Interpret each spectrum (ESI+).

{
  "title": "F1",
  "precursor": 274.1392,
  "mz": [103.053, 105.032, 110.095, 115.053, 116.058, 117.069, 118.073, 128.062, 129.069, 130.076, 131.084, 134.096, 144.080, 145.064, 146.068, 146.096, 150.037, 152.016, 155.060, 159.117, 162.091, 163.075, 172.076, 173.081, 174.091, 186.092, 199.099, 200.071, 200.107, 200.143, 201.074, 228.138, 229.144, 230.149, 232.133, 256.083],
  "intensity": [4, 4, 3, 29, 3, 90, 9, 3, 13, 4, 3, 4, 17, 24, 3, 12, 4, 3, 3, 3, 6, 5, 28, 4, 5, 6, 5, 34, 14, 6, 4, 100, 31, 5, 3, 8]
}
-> Likely formula C16H19NO3 ([M+H]+, ion C16H20NO3+). Confidence 0.72. Elutes at 521 s.
Assigned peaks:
m/z 228.138 C15H18NO+
m/z 200.143 C14H18N+
m/z 200.107 C13H14NO+
m/z 200.071 C12H10NO2+
m/z 186.092 C12H12NO+
m/z 174.091 C11H12NO+
m/z 172.076 C11H10NO+
m/z 163.075 C10H11O2+
m/z 162.091 C10H12NO+
m/z 146.096 C10H12N+
m/z 145.064 C10H9O+
m/z 134.096 C9H12N+
m/z 117.069 C9H9+
m/z 115.053 C9H7+
m/z 103.053 C8H7+

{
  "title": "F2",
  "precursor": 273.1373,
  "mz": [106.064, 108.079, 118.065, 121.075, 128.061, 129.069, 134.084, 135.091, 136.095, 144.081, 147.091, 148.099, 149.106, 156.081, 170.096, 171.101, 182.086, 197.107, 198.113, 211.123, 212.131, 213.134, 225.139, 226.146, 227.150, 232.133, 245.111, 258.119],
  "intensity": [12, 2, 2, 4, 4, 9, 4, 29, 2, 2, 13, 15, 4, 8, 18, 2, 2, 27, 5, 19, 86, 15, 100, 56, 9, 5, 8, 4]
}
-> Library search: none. Ranked ion formulas (unconfirmed): C16H18FN2O+ 0.20. Elutes at 546 s.

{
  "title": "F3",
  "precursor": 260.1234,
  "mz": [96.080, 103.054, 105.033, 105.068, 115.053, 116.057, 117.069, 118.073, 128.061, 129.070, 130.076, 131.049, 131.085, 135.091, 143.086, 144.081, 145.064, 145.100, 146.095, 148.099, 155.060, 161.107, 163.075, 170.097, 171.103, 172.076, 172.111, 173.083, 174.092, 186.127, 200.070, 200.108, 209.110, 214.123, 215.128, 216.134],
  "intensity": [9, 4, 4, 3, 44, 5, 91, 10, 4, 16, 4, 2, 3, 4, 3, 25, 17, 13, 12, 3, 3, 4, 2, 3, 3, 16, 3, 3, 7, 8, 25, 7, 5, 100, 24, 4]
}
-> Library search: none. Ranked ion formulas (unconfirmed): C15H18NO3+ 0.35. Elutes at 484 s.

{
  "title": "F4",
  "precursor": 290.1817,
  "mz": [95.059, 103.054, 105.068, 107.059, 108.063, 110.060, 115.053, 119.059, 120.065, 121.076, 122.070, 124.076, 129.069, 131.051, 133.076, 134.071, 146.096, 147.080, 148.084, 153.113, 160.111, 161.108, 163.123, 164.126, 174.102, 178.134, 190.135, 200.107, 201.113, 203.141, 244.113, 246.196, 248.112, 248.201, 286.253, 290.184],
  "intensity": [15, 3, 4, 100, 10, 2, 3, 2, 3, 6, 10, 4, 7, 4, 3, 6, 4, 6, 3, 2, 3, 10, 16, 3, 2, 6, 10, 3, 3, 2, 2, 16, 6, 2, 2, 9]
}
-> Tentative composition C16H24N3O2+. Confidence 0.60. Elutes at 517 s.
Assigned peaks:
m/z 290.184 C16H24N3O2+ (precursor)
m/z 246.196 C15H24N3+
m/z 163.123 C10H15N2+
m/z 161.108 C10H13N2+
m/z 147.080 C10H11O+
m/z 134.071 C7H8N3+
m/z 122.070 C6H8N3+
m/z 121.076 C7H9N2+
m/z 107.059 C6H7N2+
m/z 95.059 C5H7N2+

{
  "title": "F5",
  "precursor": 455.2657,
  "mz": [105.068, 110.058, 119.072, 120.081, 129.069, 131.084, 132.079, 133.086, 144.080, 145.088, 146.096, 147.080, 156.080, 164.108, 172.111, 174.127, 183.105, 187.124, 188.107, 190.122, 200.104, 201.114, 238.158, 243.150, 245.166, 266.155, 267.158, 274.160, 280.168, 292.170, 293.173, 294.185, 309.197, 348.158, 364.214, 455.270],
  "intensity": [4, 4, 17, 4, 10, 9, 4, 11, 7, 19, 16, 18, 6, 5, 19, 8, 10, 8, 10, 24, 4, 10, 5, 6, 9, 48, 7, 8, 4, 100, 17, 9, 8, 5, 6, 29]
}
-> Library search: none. Ranked ion formulas (unconfirmed): C30H35N2O2+ 0.16. Elutes at 505 s.

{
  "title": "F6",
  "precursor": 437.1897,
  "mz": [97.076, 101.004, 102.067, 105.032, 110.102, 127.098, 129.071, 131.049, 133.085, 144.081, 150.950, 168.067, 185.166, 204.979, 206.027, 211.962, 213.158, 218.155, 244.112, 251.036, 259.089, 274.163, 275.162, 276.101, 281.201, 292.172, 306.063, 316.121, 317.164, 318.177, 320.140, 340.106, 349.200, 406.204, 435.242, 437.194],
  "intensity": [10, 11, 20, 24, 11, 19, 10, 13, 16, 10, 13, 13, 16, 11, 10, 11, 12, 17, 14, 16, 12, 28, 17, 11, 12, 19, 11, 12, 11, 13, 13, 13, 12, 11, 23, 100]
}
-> Tentative composition C24H30NaO6+. This ion alone may not settle the call. Elutes at 523 s.

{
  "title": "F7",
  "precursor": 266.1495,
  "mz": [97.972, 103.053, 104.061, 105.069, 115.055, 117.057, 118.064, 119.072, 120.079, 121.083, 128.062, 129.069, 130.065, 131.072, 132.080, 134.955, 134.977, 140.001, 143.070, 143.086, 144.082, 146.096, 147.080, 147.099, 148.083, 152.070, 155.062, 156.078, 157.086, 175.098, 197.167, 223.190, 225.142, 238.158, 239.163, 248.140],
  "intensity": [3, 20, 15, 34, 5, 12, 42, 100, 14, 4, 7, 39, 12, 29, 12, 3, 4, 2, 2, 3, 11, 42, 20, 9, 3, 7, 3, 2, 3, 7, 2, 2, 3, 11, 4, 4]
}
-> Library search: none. Ranked ion formulas (unconfirmed): C18H20NO+ 0.67; C13H20N3O3+ 0.19; C11H25NO4P+ 0.08. Top candidate: [M+H]+ of C18H19NO. Assuming C18H20NO+: fragment formulas: 248.140 C18H18N+, 238.158 C17H20N+, 147.080 C10H11O+, 146.096 C10H12N+, 132.080 C9H10N+, 130.065 C9H8N+, 120.079 C8H10N+, 118.064 C8H8N+, 115.055 C9H7+, 105.069 C8H9+, 103.053 C8H7+. Elutes at 548 s.

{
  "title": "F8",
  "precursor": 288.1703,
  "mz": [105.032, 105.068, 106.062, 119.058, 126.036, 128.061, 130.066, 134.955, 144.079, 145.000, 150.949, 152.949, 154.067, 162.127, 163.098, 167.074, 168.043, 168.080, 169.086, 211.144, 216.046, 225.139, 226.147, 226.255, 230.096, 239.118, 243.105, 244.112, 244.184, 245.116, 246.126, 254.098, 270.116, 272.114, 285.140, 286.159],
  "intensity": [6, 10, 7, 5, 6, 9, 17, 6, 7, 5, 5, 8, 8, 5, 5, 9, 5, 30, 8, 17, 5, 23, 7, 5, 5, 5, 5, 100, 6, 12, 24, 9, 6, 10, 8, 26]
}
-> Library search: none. Ranked ion formulas (unconfirmed): C21H22N+ 0.30. Precursor loses C3H6 to 246.126. Elutes at 549 s.

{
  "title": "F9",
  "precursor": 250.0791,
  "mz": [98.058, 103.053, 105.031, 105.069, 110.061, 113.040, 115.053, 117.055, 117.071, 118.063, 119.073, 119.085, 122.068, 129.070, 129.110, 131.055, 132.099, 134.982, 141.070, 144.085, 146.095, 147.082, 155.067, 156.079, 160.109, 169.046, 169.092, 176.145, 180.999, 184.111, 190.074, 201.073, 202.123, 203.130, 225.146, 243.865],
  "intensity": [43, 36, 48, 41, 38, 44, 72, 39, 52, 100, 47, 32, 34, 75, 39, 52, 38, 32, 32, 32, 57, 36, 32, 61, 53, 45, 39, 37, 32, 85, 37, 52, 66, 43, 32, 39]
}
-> Tentative composition C14H13NNaO2+. This ion alone may not settle the call. Much of the strong signal is not assigned to this ion. Elutes at 493 s.

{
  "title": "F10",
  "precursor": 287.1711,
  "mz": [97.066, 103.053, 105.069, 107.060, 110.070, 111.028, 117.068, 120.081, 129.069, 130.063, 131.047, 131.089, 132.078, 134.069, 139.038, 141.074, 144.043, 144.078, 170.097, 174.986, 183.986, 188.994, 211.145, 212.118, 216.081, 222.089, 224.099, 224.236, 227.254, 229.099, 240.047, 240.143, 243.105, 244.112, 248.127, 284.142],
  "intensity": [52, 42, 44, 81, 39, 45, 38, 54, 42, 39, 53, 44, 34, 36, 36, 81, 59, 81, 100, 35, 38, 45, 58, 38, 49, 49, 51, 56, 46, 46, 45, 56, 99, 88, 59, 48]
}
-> Tentative composition C17H23N2O2+. This scan alone may not settle the call. Elutes at 532 s.

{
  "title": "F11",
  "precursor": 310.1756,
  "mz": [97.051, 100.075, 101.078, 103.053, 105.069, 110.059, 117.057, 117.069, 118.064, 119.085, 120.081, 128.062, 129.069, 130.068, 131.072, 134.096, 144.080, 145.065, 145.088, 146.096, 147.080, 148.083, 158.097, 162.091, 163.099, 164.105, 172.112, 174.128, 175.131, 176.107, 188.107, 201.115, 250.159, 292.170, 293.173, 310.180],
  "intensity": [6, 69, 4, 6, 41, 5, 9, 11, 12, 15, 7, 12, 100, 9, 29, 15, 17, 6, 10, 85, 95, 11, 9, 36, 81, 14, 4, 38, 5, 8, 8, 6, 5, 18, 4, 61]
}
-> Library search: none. Ranked ion formulas (unconfirmed): C20H24NO2+ 0.37; C13H29NO5P+ 0.15. Elutes at 507 s.

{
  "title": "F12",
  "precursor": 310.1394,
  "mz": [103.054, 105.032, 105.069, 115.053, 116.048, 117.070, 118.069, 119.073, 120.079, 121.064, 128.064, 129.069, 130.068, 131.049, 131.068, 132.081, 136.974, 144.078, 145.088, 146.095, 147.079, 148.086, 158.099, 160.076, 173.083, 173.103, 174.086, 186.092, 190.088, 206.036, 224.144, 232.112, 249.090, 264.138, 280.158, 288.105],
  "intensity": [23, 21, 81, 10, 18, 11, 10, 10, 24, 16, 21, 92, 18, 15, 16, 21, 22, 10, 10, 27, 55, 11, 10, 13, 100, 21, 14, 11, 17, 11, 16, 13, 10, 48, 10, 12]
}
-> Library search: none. Ranked ion formulas (unconfirmed): C19H20NO3+ 0.18. Precursor loses C6H10O5 to 148.086. Elutes at 485 s.

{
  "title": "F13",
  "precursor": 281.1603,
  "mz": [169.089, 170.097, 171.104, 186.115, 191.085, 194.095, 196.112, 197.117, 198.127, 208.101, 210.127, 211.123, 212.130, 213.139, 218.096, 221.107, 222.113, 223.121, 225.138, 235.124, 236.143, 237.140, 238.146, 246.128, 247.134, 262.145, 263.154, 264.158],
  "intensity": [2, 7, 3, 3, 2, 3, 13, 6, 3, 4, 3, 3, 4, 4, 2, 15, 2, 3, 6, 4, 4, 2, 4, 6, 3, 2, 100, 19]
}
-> Tentative composition C18H21N2O+. Confidence 0.62. Elutes at 511 s.
Assigned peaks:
m/z 263.154 C18H19N2+
m/z 246.128 C18H16N+
m/z 235.124 C16H15N2+
m/z 225.138 C15H17N2+
m/z 221.107 C15H13N2+
m/z 196.112 C14H14N+
m/z 170.097 C12H12N+

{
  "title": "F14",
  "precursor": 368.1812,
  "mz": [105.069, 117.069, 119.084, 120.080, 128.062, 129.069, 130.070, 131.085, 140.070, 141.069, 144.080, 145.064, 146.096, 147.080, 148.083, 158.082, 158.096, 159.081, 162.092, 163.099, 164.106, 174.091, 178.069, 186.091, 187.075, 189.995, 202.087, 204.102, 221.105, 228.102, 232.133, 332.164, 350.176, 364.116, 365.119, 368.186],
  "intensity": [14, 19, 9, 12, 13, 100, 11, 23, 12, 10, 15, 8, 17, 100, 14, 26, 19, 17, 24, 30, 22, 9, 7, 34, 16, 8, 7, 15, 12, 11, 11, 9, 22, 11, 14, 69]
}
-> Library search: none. Ranked ion formulas (unconfirmed): C22H26NO4+ 0.35. Elutes at 485 s.

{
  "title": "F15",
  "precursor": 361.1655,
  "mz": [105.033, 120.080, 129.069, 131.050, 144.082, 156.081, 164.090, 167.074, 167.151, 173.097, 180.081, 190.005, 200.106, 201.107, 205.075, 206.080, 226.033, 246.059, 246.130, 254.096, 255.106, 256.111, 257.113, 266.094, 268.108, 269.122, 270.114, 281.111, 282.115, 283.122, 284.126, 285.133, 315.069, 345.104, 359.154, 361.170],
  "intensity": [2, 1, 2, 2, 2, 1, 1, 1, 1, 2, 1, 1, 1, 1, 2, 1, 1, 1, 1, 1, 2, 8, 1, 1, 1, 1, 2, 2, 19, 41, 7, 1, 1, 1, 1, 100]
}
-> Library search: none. Ranked ion formulas (unconfirmed): C18H25N4O2S+ 0.12. Elutes at 537 s.

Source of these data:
Organism or sample type: Photorhabdus or Xenorhabdus
Acquired on: impact
Study design: A screen of 114 Photorhabdus and Xenorhabdus strains from Thailand, each extracted with methanol after growth in two different media. The aim is to profile the secondary metabolites of the strains.
Preparation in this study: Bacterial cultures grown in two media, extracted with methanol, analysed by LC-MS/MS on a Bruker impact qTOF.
Extract: methanol
Material: bacterial culture extract
Method: Bruker impact qTOF LC-MS/MS
Title: PhotoXeno Thai screen
Accession: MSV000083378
